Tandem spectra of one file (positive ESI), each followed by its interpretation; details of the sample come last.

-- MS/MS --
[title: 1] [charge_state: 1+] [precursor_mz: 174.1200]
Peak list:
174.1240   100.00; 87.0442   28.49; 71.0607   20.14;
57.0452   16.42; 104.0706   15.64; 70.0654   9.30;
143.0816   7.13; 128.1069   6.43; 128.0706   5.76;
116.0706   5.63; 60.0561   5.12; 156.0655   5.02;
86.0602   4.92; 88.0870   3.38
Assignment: No formula scored well. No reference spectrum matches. Elutes at 23 s.

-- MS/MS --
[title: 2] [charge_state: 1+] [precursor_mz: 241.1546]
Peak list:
241.1547   100.00 <C12H21N2O3+ (precursor)>; 223.1442   12.50 <C12H19N2O2+ (H2O lost)>; 196.0955   5.28;
140.0343   4.86 <C6H6NO3+>; 195.1490   4.64 <C11H19N2O+ (CH2O2 lost)>; 141.1021   4.47 <C7H13N2O+>;
205.1335   4.22 <C12H17N2O+ (2 H2O lost)>; 194.0814   3.99; 101.0598   3.47 <C5H9O2+>;
164.0705   3.46 <C9H10NO2+ (C3H11NO lost)>; 84.0810   3.24 <C5H10N+>; 98.0965   2.94 <C6H12N+>;
58.0656   2.76 <C3H8N+>; 70.0655   2.56 <C4H8N+>
Assignment: Composition C12H21N2O3+; not identified further. This scan alone may not settle the call. Estimated probability 0.96. Elutes at 22 s.

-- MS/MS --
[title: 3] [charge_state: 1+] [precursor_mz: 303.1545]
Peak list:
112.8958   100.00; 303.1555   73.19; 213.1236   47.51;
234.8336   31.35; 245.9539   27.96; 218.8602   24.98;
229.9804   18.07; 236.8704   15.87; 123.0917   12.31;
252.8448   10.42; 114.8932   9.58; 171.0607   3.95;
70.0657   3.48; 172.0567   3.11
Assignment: Ion formula probably C13H23N2O6+. The call may need more than this one scan. Elutes at 16 s.

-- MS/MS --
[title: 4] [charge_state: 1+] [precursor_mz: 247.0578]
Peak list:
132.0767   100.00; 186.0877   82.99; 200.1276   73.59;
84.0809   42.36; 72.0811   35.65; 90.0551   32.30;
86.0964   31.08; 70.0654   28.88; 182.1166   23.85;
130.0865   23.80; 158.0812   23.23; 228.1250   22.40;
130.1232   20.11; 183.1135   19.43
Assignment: Low-mass fragments fit 158.0812 C7H12NO3+, 130.0865 C6H12NO2+, 90.0551 C3H8NO2+, 86.0964 C5H12N+, 84.0809 C5H10N+, 72.0811 C4H10N+, 70.0654 C4H8N+. No formula scored well. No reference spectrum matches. Elutes at 21 s.

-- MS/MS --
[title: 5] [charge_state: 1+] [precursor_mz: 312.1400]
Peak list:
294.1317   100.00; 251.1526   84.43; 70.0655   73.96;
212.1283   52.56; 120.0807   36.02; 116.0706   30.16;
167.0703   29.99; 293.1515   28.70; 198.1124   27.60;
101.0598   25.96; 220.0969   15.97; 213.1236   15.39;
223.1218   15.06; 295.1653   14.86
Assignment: Low-mass fragments fit 120.0807 C8H10N+, 116.0706 C5H10NO2+, 101.0598 C5H9O2+, 70.0655 C4H8N+. No formula scored well. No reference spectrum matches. Elutes at 28 s.

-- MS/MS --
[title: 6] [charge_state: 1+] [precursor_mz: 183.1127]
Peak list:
183.1127   100.00 <C9H15N2O2+ (precursor)>; 83.0605   31.81 <C4H7N2+>; 165.1023   30.83 <C9H13N2O+ (H2O lost)>;
155.0565   23.30; 166.0498   21.48; 136.0759   17.24 <C8H10NO+ (CH5NO lost)>;
164.0707   13.35; 96.0444   11.15 <C5H6NO+ (C4H9NO lost)>; 126.0299   10.11;
95.0492   9.89 <C6H7O+ (C3H8N2O lost)>; 123.0442   9.88 <C7H7O2+ (C2H8N2 lost)>; 116.0707   9.73 <C5H10NO2+ (C4H5N lost)>;
137.1072   8.17 <C8H13N2+ (CH2O2 lost)>; 101.0598   8.05 <C5H9O2+ (C4H6N2 lost)>
Assignment: Likely formula C9H14N2O2 ([M+H]+, ion C9H15N2O2+). Estimated probability 0.81. Elutes at 26 s.

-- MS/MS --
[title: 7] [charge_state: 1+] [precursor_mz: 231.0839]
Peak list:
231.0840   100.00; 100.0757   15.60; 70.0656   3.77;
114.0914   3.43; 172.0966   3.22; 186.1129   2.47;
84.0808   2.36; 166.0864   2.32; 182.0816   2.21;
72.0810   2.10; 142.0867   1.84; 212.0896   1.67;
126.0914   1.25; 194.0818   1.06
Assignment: Reads as inorganic or metal-containing ion. This scan alone may not settle the call. Estimated probability 0.78. Elutes at 18 s.

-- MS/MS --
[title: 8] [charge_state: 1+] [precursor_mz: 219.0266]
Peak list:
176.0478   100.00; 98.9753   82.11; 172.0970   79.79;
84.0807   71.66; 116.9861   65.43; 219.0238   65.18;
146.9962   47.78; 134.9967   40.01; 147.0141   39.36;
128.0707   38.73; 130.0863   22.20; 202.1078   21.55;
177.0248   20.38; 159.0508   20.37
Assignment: No formula scored well. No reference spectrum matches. Elutes at 18 s.

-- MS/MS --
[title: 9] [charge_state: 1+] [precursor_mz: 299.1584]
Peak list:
299.1611   100.00 <C14H23N2O5+ (precursor)>; 181.0974   12.78 <C9H13N2O2+>; 281.1509   11.17;
101.0598   8.84 <C5H9O2+>; 199.1073   8.55 <C9H15N2O3+>; 195.0118   6.28;
209.1299   6.08; 70.0656   5.52 <C4H8N+>; 55.0548   5.38 <C4H7+>;
84.0810   5.13 <C5H10N+>; 81.0451   4.59 <C4H5N2+>; 253.1561   4.43;
263.1394   3.80 <C14H19N2O3+ (2 H2O lost)>; 109.0761   2.35 <C6H9N2+>
Assignment: Ion formula probably C14H23N2O5+. This scan alone may not settle the call. Estimated probability 0.62. Elutes at 30 s.

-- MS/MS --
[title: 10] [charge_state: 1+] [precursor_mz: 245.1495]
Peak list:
245.1489   100.00 <C11H21N2O4+ (precursor)>; 100.0757   36.28 <C5H10NO+>; 118.0862   18.65 <C5H12NO2+>;
101.0598   17.04 <C5H9O2+>; 158.0927   5.31; 70.0654   5.23 <C4H8N+>;
186.1126   4.99 <C9H16NO3+ (C2H5NO lost)>; 55.0547   4.43 <C4H7+>; 145.0974   4.31 <C6H13N2O2+>;
200.1274   4.18 <C10H18NO3+ (CH3NO lost)>; 175.1190   4.14; 116.0703   3.03 <C5H10NO2+>;
228.1329   2.94; 83.0490   2.72 <C5H7O+>
Assignment: Likely formula C11H20N2O4 ([M+H]+, ion C11H21N2O4+). Estimated probability 0.81. Elutes at 29 s.

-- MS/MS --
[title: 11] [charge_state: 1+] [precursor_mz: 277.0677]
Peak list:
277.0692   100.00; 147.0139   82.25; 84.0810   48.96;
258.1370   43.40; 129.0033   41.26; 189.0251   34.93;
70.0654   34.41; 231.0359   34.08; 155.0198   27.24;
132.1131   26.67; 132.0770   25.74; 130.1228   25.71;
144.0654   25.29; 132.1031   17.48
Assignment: Low-mass fragments fit 144.0654 C6H10NO3+, 70.0654 C4H8N+. No formula scored well. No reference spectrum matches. Elutes at 19 s.

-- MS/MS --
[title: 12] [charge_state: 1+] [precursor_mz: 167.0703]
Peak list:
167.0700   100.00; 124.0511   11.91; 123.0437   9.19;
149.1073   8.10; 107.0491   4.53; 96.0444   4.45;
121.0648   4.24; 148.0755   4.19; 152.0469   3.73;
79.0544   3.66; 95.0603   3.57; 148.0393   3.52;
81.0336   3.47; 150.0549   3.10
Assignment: Neutral losses: CH2O2 to 121.0648, C2H4O2 to 107.0491. Low-mass fragments fit 123.0437 C7H7O2+, 121.0648 C8H9O+, 107.0491 C7H7O+, 96.0444 C5H6NO+, 95.0603 C5H7N2+, 81.0336 C5H5O+, 79.0544 C6H7+. No formula scored well. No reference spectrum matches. Elutes at 25 s.

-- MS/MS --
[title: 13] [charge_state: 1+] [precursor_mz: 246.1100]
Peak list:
246.1105   100.00 <C12H17NNaO3+ (precursor)>; 200.1282   50.59; 132.0767   30.30;
186.0879   25.37 <C10H13NNaO+ (C2H4O2 lost)>; 86.0966   14.99 <C5H12N+>; 228.1249   13.01;
182.1173   10.85 <C10H16NO2+ (C2HNaO lost)>; 72.0811   10.46 <C4H10N+>; 84.0810   9.79 <C5H10N+>;
100.0755   9.54 <C5H10NO+>; 90.0549   8.01 <C3H8NO2+>; 158.0815   7.75 <C7H12NO3+ (C5H5Na lost)>;
70.0655   6.79 <C4H8N+>; 102.0913   6.70 <C5H12NO+>
Assignment: Ion formula probably C12H17NNaO3+. Another ion of the same compound would help confirm this. Estimated probability 0.84. Elutes at 22 s.

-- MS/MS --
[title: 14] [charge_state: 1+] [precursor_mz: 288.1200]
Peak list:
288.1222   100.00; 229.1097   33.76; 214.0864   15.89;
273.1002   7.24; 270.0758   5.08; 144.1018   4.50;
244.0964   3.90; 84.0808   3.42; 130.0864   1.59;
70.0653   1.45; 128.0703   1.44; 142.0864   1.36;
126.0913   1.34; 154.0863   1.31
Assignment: Low-mass fragments fit 144.1018 C7H14NO2+, 84.0808 C5H10N+. No formula scored well. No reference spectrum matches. Elutes at 31 s.

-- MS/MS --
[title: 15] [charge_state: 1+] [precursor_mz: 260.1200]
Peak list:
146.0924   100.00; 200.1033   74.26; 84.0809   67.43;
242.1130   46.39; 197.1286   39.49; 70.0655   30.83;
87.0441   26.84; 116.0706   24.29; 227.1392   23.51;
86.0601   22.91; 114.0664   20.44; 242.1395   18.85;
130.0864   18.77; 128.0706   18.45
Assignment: Low-mass fragments fit 146.0924 C5H12N3O2+, 130.0864 C6H12NO2+, 116.0706 C5H10NO2+, 87.0441 C4H7O2+, 86.0601 C4H8NO+, 70.0655 C4H8N+. No formula scored well. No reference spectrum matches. Elutes at 21 s.

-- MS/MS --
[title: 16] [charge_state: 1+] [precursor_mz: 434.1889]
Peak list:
434.1893   100.00 <C17H32N5O4S2+ (precursor)>; 169.0972   40.11 <C8H13N2O2+>; 201.0692   26.90;
72.0811   18.87 <C4H10N+>; 127.0866   17.20 <C6H11N2O+>; 323.1564   11.90 <C12H27N4O2S2+>;
416.1786   8.67 <C17H30N5O3S2+ (H2O lost)>; 70.0655   6.87 <C4H8N+>; 306.1302   5.73 <C12H24N3O2S2+>;
392.1801   5.12; 112.1120   5.07 <C7H14N+>; 112.0394   4.75 <C5H6NO2+>;
240.1707   4.43 <C12H22N3O2+>; 235.0569   4.32
Assignment: Likely formula C17H31N5O4S2 ([M+H]+, ion C17H32N5O4S2+). Likely class: Carboxylic acids and derivatives. Estimated probability 0.87. Elutes at 24 s.

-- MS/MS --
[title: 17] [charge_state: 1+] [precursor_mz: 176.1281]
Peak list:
176.1283   100.00 <C8H18NO3+ (precursor)>; 140.1070   64.99 <C8H14NO+ (2 H2O lost)>; 101.0598   40.84 <C5H9O2+ (C3H9NO lost)>;
70.0654   31.08 <C4H8N+>; 112.1121   27.03 <C7H14N+ (CH2O2 + H2O lost)>; 158.1176   22.46 <C8H16NO2+ (H2O lost)>;
58.0656   18.63 <C3H8N+>; 116.0706   17.38 <C5H10NO2+ (C3H8O lost)>; 55.0547   15.65 <C4H7+>;
60.0561   15.39; 76.0760   14.93 <C3H10NO+>; 83.0493   8.44 <C5H7O+ (C3H11NO2 lost)>;
130.0975   7.59; 112.0757   7.04 <C6H10NO+ (C2H8O2 lost)>
Assignment: Tentatively 5-(2-hydroxypropylamino)pentanoic acid, CC(O)CNCCCCC(=O)O (C8H17NO3, [M+H]+). Estimated probability 0.61. Elutes at 19 s.
Chance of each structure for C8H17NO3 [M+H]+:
- 5-(2-hydroxypropylamino)pentanoic acid, CC(O)CNCCCCC(=O)O, p=61%
- 5-(3-hydroxypropylamino)pentanoic acid, O=C(O)CCCCNCCCO, p=9%
- other, p=30%

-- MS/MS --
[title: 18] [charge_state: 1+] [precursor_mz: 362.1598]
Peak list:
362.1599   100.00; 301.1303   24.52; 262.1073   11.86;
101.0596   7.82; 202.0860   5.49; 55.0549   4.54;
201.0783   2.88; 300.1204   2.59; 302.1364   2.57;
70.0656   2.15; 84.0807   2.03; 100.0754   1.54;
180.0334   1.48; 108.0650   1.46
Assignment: Formula candidates: C19H24NO6+ (62% of fragment height). If C19H24NO6+: fragments: 262.1073 C14H16NO4+, 202.0860 C12H12NO2+, 101.0596 C5H9O2+, 55.0549 C4H7+. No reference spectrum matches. Elutes at 30 s.

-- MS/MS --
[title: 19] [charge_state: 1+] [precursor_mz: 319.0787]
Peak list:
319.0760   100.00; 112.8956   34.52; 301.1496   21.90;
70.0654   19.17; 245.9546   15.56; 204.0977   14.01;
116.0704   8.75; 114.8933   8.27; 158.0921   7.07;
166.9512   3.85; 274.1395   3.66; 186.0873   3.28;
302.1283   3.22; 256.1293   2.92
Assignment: Low-mass fragments fit 158.0921 C6H12N3O2+, 116.0704 C5H10NO2+, 70.0654 C4H8N+. No formula scored well. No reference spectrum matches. Elutes at 18 s.

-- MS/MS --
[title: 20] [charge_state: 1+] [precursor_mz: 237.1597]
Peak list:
237.1601   100.00 <C13H21N2O2+ (precursor)>; 165.1024   13.51 <C9H13N2O+ (C4H8O lost)>; 81.0337   11.66 <C5H5O+>;
220.0962   7.51; 192.0646   5.85; 218.1177   5.65;
80.0497   5.15 <C5H6N+>; 192.1021   4.43 <C11H14NO2+ (C2H7N lost)>; 87.0442   3.98 <C4H7O2+>;
101.0598   3.83 <C5H9O2+>; 166.0864   3.40 <C9H12NO2+ (C4H9N lost)>; 192.0879   3.34;
148.0757   3.32 <C9H10NO+ (C4H11NO lost)>; 121.0884   3.31
Assignment: Ion formula probably C13H21N2O2+. Estimated probability 0.57. Elutes at 27 s.

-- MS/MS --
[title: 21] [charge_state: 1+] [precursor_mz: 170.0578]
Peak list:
170.0579   100.00 <C6H13KNO2+ (precursor)>; 110.9843   17.46 <C3H4KO2+ (C3H9N lost)>; 82.9895   13.51 <C2H4KO+ (C4H9NO lost)>;
109.0761   6.27; 96.0682   4.99; 152.0709   4.34;
126.0549   3.84; 124.0869   2.63; 125.0711   2.15;
126.1025   2.06; 100.0757   1.64 <C5H10NO+ (CH3KO lost)>; 97.0761   1.35;
153.1024   1.16; 151.0860   1.14
Assignment: Tentatively Beta-alanine betaine, C[N+](C)(C)CCC(=O)[O-] or a related isomer (C6H13NO2, [M+K]+). Another ion of the same compound would help confirm this. Estimated probability 0.61. Elutes at 17 s.

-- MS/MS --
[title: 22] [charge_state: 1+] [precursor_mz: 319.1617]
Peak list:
319.1607   100.00 <C12H23N4O6+ (precursor)>; 70.0655   50.63 <C4H8N+>; 301.1503   50.54 <C12H21N4O5+ (H2O lost)>;
151.0143   43.95; 204.0980   29.88 <C7H14N3O4+>; 116.0704   27.37 <C5H10NO2+>;
158.0926   15.48 <C6H12N3O2+>; 274.1400   12.85 <C11H20N3O5+ (CH3NO lost)>; 84.0811   12.74 <C5H10N+>;
186.0870   11.91 <C7H12N3O3+>; 175.1191   10.28 <C6H15N4O2+>; 256.1297   6.11 <C11H18N3O4+ (CH5NO2 lost)>;
98.0602   5.89 <C5H8NO+>; 97.0285   4.99 <C5H5O2+>
Assignment: Likely formula C12H22N4O6 ([M+H]+, ion C12H23N4O6+). Likely class: Carboxylic acids and derivatives. Estimated probability 0.84. Elutes at 20 s.
Chance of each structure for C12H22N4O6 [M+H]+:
- Imidazolone A, NC(CCCN=C1NC(=O)C(CC(O)C(O)CO)N1)C(=O)O, p=32%
- NC1=NC(CC(O)C(O)CO)C(=O)N1CCCC(N)C(=O)O, p=9%
- N=C1NC(=O)C(CC(O)C(O)CO)N1CCCC(N)C(=O)O, p=7%
- CC1(O)NC(=NCCCC(N)C(=O)O)NC(C)(C(=O)O)C1O, p=4%
- other, p=48%

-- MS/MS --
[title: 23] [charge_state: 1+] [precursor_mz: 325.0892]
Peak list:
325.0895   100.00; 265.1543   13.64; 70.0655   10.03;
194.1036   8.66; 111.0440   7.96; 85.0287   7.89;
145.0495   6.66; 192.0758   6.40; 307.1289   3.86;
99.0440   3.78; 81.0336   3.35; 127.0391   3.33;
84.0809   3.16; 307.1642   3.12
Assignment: Low-mass fragments fit 145.0495 C6H9O4+, 127.0391 C6H7O3+, 111.0440 C6H7O2+, 99.0440 C5H7O2+, 85.0287 C4H5O2+, 84.0809 C5H10N+, 81.0336 C5H5O+, 70.0655 C4H8N+. No formula scored well. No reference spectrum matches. Elutes at 28 s.

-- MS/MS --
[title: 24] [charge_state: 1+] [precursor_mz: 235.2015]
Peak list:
104.1070   100.00 <C5H14NO+>; 216.1234   12.73; 98.9190   6.79;
84.0809   4.04 <C5H10N+>; 217.1264   2.21
Assignment: Ion formula probably C11H27N2O3+. Estimated probability 0.51. Elutes at 15 s.

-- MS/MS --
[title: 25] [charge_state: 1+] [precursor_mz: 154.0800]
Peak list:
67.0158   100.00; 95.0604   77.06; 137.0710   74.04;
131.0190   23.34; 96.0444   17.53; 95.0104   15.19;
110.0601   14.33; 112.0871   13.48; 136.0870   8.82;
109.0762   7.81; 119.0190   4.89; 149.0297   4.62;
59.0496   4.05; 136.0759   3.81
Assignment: No formula scored well. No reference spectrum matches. Elutes at 18 s.

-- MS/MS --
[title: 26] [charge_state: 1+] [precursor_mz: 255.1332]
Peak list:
255.1352   100.00 <C12H19N2O4+ (precursor)>; 155.0814   32.91 <C7H11N2O2+>; 124.0758   29.25 <C7H10NO+>;
209.1652   25.24; 126.0551   21.55 <C6H8NO2+>; 237.1231   16.66 <C12H17N2O3+ (H2O lost)>;
70.0655   10.22 <C4H8N+>; 114.0665   9.66; 141.0658   9.50 <C6H9N2O2+>;
238.0714   9.03; 237.1612   8.95; 195.1132   8.64 <C10H15N2O2+ (C2H4O2 lost)>;
101.0597   8.37 <C5H9O2+>; 153.0549   8.08 <C8H9O3+>
Assignment: Likely formula C12H18N2O4 ([M+H]+, ion C12H19N2O4+). Estimated probability 0.78. Elutes at 27 s.

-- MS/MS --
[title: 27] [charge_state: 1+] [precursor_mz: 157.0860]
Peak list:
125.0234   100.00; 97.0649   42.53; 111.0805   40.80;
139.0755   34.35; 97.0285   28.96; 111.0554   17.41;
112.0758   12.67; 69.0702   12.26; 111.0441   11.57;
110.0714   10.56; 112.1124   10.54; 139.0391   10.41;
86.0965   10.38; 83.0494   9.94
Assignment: Neutral losses: H2O to 139.0755, CH2O2 to 111.0805, C2H6O to 111.0441, C2H4O2 to 97.0649. Low-mass fragments fit 139.0755 C8H11O2+, 112.0758 C6H10NO+, 111.0805 C7H11O+, 111.0554 C5H7N2O+, 111.0441 C6H7O2+, 110.0714 C5H8N3+, 97.0649 C6H9O+, 97.0285 C5H5O2+, 83.0494 C5H7O+, 69.0702 C5H9+. No formula scored well. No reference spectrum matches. Elutes at 31 s.

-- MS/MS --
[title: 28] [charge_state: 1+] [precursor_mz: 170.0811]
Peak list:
170.0808   100.00 <C8H12NO3+ (precursor)>; 84.0445   34.57 <C4H6NO+ (C4H6O2 lost)>; 109.0761   23.65;
126.0550   23.22 <C6H8NO2+ (C2H4O lost)>; 152.0704   19.02 <C8H10NO2+ (H2O lost)>; 151.0866   17.38;
96.0809   15.12 <C6H10N+ (C2H2O3 lost)>; 124.0755   14.47 <C7H10NO+ (CH2O2 lost)>; 96.0683   11.77;
142.0864   9.59 <C7H12NO2+ (CO lost)>; 152.0819   8.76; 124.0866   7.26;
100.0757   7.17 <C5H10NO+ (C3H2O2 lost)>; 125.0707   7.01
Assignment: Composition C8H12NO3+; not identified further. This scan alone may not settle the call. Estimated probability 0.97. Elutes at 22 s.

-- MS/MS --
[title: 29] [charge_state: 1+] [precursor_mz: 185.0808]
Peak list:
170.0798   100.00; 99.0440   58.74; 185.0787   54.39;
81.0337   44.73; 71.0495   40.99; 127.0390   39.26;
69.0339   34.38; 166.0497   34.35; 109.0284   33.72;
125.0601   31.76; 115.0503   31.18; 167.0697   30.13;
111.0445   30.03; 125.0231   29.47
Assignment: Neutral losses: H2O to 167.0697, C2H4O2 to 125.0601. Low-mass fragments fit 127.0390 C6H7O3+, 125.0601 C7H9O2+, 125.0231 C6H5O3+, 115.0503 C4H7N2O2+, 111.0445 C6H7O2+, 109.0284 C6H5O2+, 99.0440 C5H7O2+, 81.0337 C5H5O+, 71.0495 C4H7O+, 69.0339 C4H5O+. No formula scored well. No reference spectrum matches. Elutes at 32 s.

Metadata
Source: Homo sapiens
Mass spectrometer: Q Exactive
Sample metadata: extract: ethanol-water (9:1); treatment: baseline (normal sleep); method: C18 reverse phase, positive mode, Q Exactive; time: visit 2; material: stool
Project: ONR Primary - Stool
